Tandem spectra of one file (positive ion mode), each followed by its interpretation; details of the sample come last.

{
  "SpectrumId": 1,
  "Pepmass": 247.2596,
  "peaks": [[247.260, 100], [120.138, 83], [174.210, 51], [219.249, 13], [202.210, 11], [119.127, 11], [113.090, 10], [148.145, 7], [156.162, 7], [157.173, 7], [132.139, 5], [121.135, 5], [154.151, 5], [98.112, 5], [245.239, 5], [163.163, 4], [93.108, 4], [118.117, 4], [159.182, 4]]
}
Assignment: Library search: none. No formula scored well. Small ions: 119.127 C4H15N4+. Retention 2.5 min.

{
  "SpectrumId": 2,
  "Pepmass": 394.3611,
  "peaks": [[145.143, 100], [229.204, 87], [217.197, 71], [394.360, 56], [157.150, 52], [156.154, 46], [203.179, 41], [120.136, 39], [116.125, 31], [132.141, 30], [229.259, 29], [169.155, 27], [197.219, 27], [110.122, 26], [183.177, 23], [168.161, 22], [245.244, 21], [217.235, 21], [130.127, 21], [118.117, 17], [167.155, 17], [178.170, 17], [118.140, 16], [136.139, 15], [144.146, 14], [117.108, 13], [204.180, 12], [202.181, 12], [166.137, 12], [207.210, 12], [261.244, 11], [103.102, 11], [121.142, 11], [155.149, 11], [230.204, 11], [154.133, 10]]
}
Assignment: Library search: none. No formula scored well. Small ions: 167.155 C10H19N2+, 145.143 C6H17N4+. Retention 2.5 min.

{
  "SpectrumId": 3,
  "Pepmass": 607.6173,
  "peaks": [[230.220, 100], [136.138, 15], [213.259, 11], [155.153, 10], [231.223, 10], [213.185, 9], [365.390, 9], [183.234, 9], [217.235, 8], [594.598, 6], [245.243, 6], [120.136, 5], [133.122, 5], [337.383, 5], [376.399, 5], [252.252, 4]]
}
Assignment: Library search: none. No formula scored well. Small ions: 155.153 C9H19N2+, 133.122 C7H17O2+. Retention 2.6 min.

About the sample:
Organism: Citrobacter freundii
Acquired on: maXis 4G
Preparation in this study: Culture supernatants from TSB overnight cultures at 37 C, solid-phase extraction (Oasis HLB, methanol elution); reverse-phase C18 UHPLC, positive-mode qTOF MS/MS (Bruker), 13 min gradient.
Medium: tryptic soy broth
Extract: solid-phase extraction, methanol eluate
Material: culture supernatant
Dataset: AMG Bloom Attack
Tags: bacteria, cultures, bloom
